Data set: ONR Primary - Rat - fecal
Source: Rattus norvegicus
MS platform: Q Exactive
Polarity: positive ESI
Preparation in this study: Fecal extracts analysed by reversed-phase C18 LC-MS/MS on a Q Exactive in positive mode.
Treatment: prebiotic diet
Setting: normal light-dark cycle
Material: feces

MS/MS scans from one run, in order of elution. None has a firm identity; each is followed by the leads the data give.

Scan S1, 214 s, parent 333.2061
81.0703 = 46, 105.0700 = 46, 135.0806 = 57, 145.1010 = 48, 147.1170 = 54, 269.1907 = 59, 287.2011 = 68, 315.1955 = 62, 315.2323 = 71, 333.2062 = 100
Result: Composition C20H29O4+; not identified further.
Peak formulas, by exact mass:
  333.2062: precursor
  315.1955: C20H27O3+ loss of H2O
  287.2011: C19H27O2+ loss of CH2O2
  269.1907: C19H25O+ loss of CH2O2 + H2O
  147.1170: C11H15+
  145.1010: C11H13+
  135.0806: C9H11O+
  105.0700: C8H9+
  81.0703: C6H9+

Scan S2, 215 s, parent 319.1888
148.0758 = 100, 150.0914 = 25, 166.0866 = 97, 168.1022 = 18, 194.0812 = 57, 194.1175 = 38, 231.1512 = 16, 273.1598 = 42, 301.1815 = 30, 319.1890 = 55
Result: Formula: undetermined. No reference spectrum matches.

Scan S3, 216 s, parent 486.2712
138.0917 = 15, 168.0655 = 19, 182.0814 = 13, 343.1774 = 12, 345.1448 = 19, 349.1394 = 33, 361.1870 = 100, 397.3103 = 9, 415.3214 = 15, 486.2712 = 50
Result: Fragments with one fitting formula: 168.0655 C8H10NO3+, 138.0917 C8H12NO+. Formula: undetermined. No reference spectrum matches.

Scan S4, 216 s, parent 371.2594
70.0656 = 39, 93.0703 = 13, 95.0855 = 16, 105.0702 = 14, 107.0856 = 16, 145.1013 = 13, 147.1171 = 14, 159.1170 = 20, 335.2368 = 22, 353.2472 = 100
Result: Fragments with one fitting formula: 159.1170 C12H15+, 147.1171 C11H15+, 145.1013 C11H13+, 107.0856 C8H11+, 105.0702 C8H9+, 95.0855 C7H11+, 93.0703 C7H9+, 70.0656 C4H8N+. Often a marker: 70.0656 (proline immonium); isomers are possible. Formula: undetermined. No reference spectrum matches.

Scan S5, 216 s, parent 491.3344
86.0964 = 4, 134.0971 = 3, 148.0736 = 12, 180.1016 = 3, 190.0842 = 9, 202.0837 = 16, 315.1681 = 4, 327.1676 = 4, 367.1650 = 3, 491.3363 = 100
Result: Fragments with one fitting formula: 134.0971 C9H12N+, 86.0964 C5H12N+. Often a marker: 86.0964 (leucine or isoleucine immonium); isomers are possible. Formula: undetermined. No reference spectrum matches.

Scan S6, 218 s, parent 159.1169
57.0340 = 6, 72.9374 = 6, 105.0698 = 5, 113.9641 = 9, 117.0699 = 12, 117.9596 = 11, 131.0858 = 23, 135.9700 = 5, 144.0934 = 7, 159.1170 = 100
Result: Composition C12H15+; not identified further. This scan alone may not settle the call.

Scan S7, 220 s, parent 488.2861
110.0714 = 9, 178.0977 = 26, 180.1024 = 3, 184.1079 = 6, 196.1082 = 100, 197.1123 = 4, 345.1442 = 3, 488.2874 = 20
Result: Fragments with one fitting formula: 110.0714 C5H8N3+. Tentative formulas, best first: C25H38N5O5+, score 0.16. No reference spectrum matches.

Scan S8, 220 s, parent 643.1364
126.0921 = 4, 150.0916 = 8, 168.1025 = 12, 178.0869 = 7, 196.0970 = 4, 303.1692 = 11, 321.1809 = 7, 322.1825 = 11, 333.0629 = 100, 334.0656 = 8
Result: [2M+Na]+ of C12H14N4O4S, probably Sulfadimethoxine, COc1cc(NS(=O)(=O)c2ccc(N)cc2)nc(OC)n1. Class: Benzene and substituted derivatives. This ion alone may not settle the call.
Peak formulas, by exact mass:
  150.0916: C9H12NO+

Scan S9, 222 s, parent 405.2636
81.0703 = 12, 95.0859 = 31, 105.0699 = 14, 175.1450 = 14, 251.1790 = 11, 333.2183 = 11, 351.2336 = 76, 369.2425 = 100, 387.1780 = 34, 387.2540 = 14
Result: Likely formula C24H36O5 ([M+H]+, ion C24H37O5+). Class: Steroids and steroid derivatives.
Peak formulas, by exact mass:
  387.2540: C24H35O4+ loss of H2O
  369.2425: C24H33O3+ loss of 2 H2O
  351.2336: C24H31O2+ loss of 3 H2O
  105.0699: C8H9+
  95.0859: C7H11+
  81.0703: C6H9+

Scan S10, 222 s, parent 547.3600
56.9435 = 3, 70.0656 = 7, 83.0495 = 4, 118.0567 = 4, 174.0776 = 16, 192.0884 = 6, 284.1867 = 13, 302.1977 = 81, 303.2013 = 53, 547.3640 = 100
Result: Fragments with one fitting formula: 174.0776 C8H8N5+, 83.0495 C5H7O+, 70.0656 C4H8N+. Formula: undetermined. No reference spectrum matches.

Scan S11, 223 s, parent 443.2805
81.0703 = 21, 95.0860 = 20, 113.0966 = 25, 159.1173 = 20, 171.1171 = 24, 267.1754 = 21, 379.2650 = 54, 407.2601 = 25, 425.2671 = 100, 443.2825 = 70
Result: Neutral losses: 2 H2O to 407.2601, CH2O2 + H2O to 379.2650. Fragments with one fitting formula: 171.1171 C13H15+, 159.1173 C12H15+, 113.0966 C7H13O+, 95.0860 C7H11+, 81.0703 C6H9+. Formula: undetermined. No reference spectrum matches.

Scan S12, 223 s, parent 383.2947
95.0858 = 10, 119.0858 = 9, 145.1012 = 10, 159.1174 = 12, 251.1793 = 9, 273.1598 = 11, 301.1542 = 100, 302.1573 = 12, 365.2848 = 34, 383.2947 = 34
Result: Composition C26H39O2+; not identified further.

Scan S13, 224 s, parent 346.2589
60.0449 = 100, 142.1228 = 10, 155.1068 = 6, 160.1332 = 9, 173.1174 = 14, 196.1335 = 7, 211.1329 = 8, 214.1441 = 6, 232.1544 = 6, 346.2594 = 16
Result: Likely formula C18H35NO5 ([M+H]+, ion C18H36NO5+). This scan alone may not settle the call.
Peak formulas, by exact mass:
  346.2594: precursor
  232.1544: C11H22NO4+
  214.1441: C11H20NO3+
  173.1174: C9H17O3+
  160.1332: C8H18NO2+
  155.1068: C9H15O2+
  142.1228: C8H16NO+
  60.0449: C2H6NO+

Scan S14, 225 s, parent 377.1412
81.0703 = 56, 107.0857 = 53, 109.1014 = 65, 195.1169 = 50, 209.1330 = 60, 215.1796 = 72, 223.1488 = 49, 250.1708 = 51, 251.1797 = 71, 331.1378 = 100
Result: Tentative formulas, best first: C20H25O5S+, score 0.81. Assuming C20H25O5S+: fragments: 331.1378 C19H23O3S+, 251.1797 C19H23+, 223.1488 C17H19+, 215.1796 C16H23+, 209.1330 C16H17+, 195.1169 C15H15+, 109.1014 C8H13+, 107.0857 C8H11+, 81.0703 C6H9+. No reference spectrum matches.

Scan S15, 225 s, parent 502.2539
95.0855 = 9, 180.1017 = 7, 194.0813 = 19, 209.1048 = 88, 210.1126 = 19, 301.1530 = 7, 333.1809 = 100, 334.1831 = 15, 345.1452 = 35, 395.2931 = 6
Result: Fragments with one fitting formula: 95.0855 C7H11+. Tentative formulas, best first: C26H36N3O7+, score 0.17. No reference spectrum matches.
